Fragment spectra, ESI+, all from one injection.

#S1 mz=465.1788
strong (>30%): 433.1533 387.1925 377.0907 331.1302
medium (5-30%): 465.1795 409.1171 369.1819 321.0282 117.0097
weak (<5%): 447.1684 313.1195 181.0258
Mass differences fit CH4O to 433.1533, C4H8 to 409.1171. Ranked ion formulas (unconfirmed): C20H35O8P2+ 0.55. If right, neutral C20H34O8P2, [M+H]+. Under C20H35O8P2+: main product ions: 447.1684 C20H33O7P2+, 433.1533 C19H31O7P2+, 409.1171 C16H27O8P2+, 377.0907 C15H23O7P2+, 369.1819 C19H30O5P+, 321.0282 C11H15O7P2+, 313.1195 C15H22O5P+, 181.0258 C5H10O5P+. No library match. RT 265 s.

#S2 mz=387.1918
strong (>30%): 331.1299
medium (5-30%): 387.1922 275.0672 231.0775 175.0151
Mass differences fit C4H8 to 331.1299. Ranked ion formulas (unconfirmed): C19H32O6P+ 0.46. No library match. RT 266 s.

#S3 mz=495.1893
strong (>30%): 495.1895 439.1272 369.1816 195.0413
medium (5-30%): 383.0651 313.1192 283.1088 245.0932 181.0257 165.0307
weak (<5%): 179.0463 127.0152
Mass differences fit C4H8 to 439.1272. Ranked ion formulas (unconfirmed): C21H37O9P2+ 0.79. If right, neutral C21H36O9P2, [M+H]+. Under C21H37O9P2+: main product ions: 439.1272 C17H29O9P2+, 383.0651 C13H21O9P2+, 369.1816 C19H30O5P+, 313.1192 C15H22O5P+, 283.1088 C14H20O4P+, 245.0932 C11H18O4P+, 195.0413 C6H12O5P+, 181.0257 C5H10O5P+, 179.0463 C6H12O4P+, 165.0307 C5H10O4P+, 127.0152 C2H8O4P+. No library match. RT 267 s.

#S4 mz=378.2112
strong (>30%): 322.0314 148.0238 [C4H6NO5+] 147.0202 118.0132 117.0096 115.0752 [C6H11O2+] 99.0436 [C5H7O2+] 97.0643 [C6H9O+]
medium (5-30%): 321.0301 175.0154 165.0311 142.0987 141.0905 [C8H13O2+] 131.0704 [C6H11O3+] 123.0798 [C8H11O+] 113.0595 [C6H9O2+] 101.0593 [C5H9O2+] 95.0852 [C7H11+]
Best ion formula, uncertain: C17H32NO8+. This scan alone may not settle the call. Confidence 0.81. RT 268 s.

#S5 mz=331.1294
strong (>30%): 331.1298 [C15H24O6P+ (precursor)] 175.0151 [C6H8O4P+ (C9H16O2 lost)]
medium (5-30%): 275.0672 [C11H16O6P+ (C4H8 lost)] 231.0774 [C10H16O4P+ (C5H8O2 lost)] 227.0463 [C10H12O4P+ (C5H12O2 lost)] 101.0593 [C5H9O2+]
Best ion formula, uncertain: C15H24O6P+. Confidence 0.50. RT 272 s.
Structure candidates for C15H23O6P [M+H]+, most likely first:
CCCCOP(=O)(OCC1(CO)COC1)Oc1ccccc1 (in silico): 15%
something else: 85%

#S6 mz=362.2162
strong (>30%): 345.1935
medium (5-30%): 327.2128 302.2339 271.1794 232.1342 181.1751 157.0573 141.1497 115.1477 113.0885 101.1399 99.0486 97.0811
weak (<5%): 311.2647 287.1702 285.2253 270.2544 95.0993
The ion is C17H32NO7+. This scan alone may not settle the call. RT 273 s.

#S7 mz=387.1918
strong (>30%): 331.1297 [C18H15N6O+ (C4H8 lost)]
medium (5-30%): 387.1921 [C22H23N6O+ (precursor)] 275.0671 231.0774 175.0151
Best ion formula, uncertain: C22H23N6O+. Possibly formed in the source. Confidence 0.61. RT 274 s.

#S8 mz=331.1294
strong (>30%): 331.1299 [C15H24O6P+ (precursor)] 175.0152 [C6H8O4P+ (C9H16O2 lost)]
medium (5-30%): 275.0673 [C11H16O6P+ (C4H8 lost)] 231.0776 [C10H16O4P+ (C5H8O2 lost)] 227.0464 [C10H12O4P+ (C5H12O2 lost)] 101.0593 [C5H9O2+]
Best ion formula, uncertain: C15H24O6P+. Confidence 0.50. RT 280 s.
Structure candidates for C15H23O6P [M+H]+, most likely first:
CCCCOP(=O)(OCC1(CO)COC1)Oc1ccccc1 (in silico): 15%
something else: 85%

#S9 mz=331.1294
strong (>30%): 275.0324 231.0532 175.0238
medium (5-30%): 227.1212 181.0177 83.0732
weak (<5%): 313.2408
Best ion formula, uncertain: C18H15N6O+. Possibly formed in the source. RT 280 s.

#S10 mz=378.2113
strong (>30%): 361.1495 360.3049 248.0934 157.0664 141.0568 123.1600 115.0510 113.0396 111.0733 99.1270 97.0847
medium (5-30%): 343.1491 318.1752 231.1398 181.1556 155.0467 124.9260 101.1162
Best ion formula, uncertain: C17H32NO8+. This scan alone may not settle the call. Much of the strong signal is not assigned to this ion. RT 281 s.

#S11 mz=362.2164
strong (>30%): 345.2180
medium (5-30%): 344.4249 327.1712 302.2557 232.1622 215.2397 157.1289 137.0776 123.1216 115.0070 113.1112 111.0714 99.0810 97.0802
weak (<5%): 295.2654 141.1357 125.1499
Best ion formula, uncertain: C17H32NO7+. This scan alone may not settle the call. RT 283 s.

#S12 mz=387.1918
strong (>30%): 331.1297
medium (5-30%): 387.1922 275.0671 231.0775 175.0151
Mass differences fit C4H8 to 331.1297. Ranked ion formulas (unconfirmed): C19H32O6P+ 0.46. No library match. RT 285 s.

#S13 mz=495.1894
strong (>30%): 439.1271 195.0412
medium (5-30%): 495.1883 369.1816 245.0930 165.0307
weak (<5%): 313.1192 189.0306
Mass differences fit C4H8 to 439.1271. Ranked ion formulas (unconfirmed): C21H37O9P2+ 0.55. If right, neutral C21H36O9P2, [M+H]+. Under C21H37O9P2+: main product ions: 439.1271 C17H29O9P2+, 369.1816 C19H30O5P+, 313.1192 C15H22O5P+, 245.0930 C11H18O4P+, 195.0412 C6H12O5P+, 189.0306 C7H10O4P+, 165.0307 C5H10O4P+. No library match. RT 286 s.

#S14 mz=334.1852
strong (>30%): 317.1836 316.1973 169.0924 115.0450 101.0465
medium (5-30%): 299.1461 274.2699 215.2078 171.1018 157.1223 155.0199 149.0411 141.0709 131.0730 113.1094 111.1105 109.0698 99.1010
The ion is C15H28NO7+. This scan alone may not settle the call. RT 287 s.

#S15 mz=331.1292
strong (>30%): 331.1297 [C15H24O6P+ (precursor)] 175.0150 [C6H8O4P+ (C9H16O2 lost)]
medium (5-30%): 275.0670 [C11H16O6P+ (C4H8 lost)] 231.0773 [C10H16O4P+ (C5H8O2 lost)] 227.0462 [C10H12O4P+ (C5H12O2 lost)] 101.0593 [C5H9O2+]
Best ion formula, uncertain: C15H24O6P+. Confidence 0.50. RT 288 s.
Structure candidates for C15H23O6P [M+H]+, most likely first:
CCCCOP(=O)(OCC1(CO)COC1)Oc1ccccc1 (in silico): 15%
something else: 85%

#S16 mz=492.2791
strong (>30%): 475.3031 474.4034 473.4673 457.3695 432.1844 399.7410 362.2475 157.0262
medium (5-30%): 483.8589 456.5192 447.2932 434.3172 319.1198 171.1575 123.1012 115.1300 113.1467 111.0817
No confident formula. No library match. RT 293 s.

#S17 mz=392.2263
strong (>30%): 374.2351 131.0695 [C6H11O3+] 123.0800 [C8H11O+] 115.0751 [C6H11O2+] 113.0592 [C6H9O2+] 101.0595 [C5H9O2+] 99.0436 [C5H7O2+] 97.0643 [C6H9O+]
medium (5-30%): 357.2791 298.1276 204.1375 [C13H18NO+ (C5H16O7 lost)] 164.1070 [C10H14NO+] 157.0852 [C8H13O3+] 137.0954 [C9H13O+] 123.1168 [C9H15+] 121.1012 [C9H13+] 111.0800 [C7H11O+] 109.1010 [C8H13+]
Best ion formula, uncertain: C18H34NO8+. This scan alone may not settle the call. Confidence 0.74. RT 294 s.

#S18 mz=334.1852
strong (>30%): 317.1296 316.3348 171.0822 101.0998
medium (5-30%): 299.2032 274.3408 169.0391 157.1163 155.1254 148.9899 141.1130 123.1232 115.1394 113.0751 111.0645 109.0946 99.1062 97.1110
Best ion formula, uncertain: C15H28NO7+. This scan alone may not settle the call. Much of the strong signal is not assigned to this ion. RT 296 s.

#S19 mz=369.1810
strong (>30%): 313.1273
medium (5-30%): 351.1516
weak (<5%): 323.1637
Best ion formula, uncertain: C21H25N2O4+. This scan alone may not settle the call. Much of the strong signal is not assigned to this ion. RT 299 s.

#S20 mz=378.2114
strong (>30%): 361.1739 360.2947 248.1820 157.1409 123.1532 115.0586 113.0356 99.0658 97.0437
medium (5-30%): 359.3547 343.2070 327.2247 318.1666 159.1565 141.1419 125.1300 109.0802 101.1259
Best ion formula, uncertain: C17H32NO8+. This scan alone may not settle the call. RT 301 s.

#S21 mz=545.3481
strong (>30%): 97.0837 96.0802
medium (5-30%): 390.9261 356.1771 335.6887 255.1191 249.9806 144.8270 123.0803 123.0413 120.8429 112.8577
Low-mass fragments fit 123.0803 C8H11O+, 96.0802 C6H10N+. No confident formula. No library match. RT 301 s.

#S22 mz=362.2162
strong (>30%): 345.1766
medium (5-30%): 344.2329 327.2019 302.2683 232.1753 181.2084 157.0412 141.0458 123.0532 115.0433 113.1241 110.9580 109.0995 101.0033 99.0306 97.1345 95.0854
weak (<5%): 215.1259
The ion is C17H32NO7+. This scan alone may not settle the call. RT 302 s.

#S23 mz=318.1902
strong (>30%): 157.0855 [C8H13O3+ (C7H15NO3 lost)] 115.0750 [C6H11O2+] 99.0436 [C5H7O2+] 97.0643 [C6H9O+]
medium (5-30%): 300.2039 299.1997 155.0699 [C8H11O3+ (C7H17NO3 lost)] 145.0490 [C6H9O4+ (C9H19NO2 lost)] 141.0907 [C8H13O2+ (C7H15NO4 lost)] 123.0804 [C8H11O+ (C7H17NO5 lost)] 113.0593 [C6H9O2+] 101.0593 [C5H9O2+] 95.0852 [C7H11+]
weak (<5%): 169.0859 [C9H13O3+ (C6H15NO3 lost)] 137.0965 [C9H13O+ (C6H15NO5 lost)] 109.0649 [C7H9O+]
C15H28NO6+; most likely C15H24O6 as [M+NH4]+. No structure assigned. Confidence 0.87. RT 302 s.
Structure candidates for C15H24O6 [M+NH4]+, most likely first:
CC=COC1C(C2COC(C)(C)O2)OC2OC(C)(C)OC21: 11%
something else: 89%

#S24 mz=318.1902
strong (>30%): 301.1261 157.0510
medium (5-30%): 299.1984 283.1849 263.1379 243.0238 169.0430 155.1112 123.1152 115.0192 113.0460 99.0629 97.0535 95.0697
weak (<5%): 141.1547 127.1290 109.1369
The ion is C15H28NO6+. This scan alone may not settle the call. Much of the strong signal is not assigned to this ion. RT 302 s.

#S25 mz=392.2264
strong (>30%): 333.2038 157.0847 [C8H13O3+] 131.0700 [C6H11O3+] 123.0796 [C8H11O+] 115.0752 [C6H11O2+] 113.0593 [C6H9O2+] 111.0436 [C6H7O2+] 109.1014 [C8H13+] 101.0594 [C5H9O2+] 99.0436 [C5H7O2+] 97.0642 [C6H9O+]
medium (5-30%): 374.2809 374.2242 164.1064 [C10H14NO+] 137.0959 [C9H13O+] 127.0750 [C7H11O2+] 111.0802 [C7H11O+] 95.0483 [C6H7O+]
Best ion formula, uncertain: C18H34NO8+. Confidence 0.64. RT 306 s.

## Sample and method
Sample origin: Homo sapiens
MS platform: LTQ Velos ETD
Method: LC-MS/MS lipidomics positive mode
Material: blood plasma
Clinical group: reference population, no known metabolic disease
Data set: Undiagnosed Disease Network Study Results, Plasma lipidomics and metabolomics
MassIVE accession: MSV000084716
